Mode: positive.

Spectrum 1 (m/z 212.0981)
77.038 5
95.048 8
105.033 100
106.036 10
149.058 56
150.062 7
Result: Tentatively 2-(2-Hydroxyethoxy)ethyl benzoate, O=C(OCCOCCO)c1ccccc1 (C11H14O4, [M+H]+). Likely class: Benzene and substituted derivatives. What was isolated is the M+1 isotope of that ion. Observed at 222 s.

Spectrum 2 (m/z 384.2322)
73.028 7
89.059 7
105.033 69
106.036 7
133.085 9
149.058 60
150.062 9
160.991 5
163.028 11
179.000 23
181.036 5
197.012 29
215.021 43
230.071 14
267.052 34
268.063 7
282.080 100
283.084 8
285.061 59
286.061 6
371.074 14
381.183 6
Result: Small ions: 89.059 C4H9O2+, 73.028 C3H5O2+. Observed at 221 s.

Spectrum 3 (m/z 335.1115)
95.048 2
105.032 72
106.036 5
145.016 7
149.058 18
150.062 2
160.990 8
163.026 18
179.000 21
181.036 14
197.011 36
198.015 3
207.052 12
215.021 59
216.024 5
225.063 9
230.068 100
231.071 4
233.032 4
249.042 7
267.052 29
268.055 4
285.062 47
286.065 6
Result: Likely metal adduct ion. Observed at 223 s.

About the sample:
Organism or sample type: Homo sapiens
Instrument: maXis
Preparation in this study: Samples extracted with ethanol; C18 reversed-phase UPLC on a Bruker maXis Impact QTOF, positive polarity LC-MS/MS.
Method: C18 RP-UPLC maXis Impact positive mode
Clinical group: healthy late preterm infant
Material: skin swab
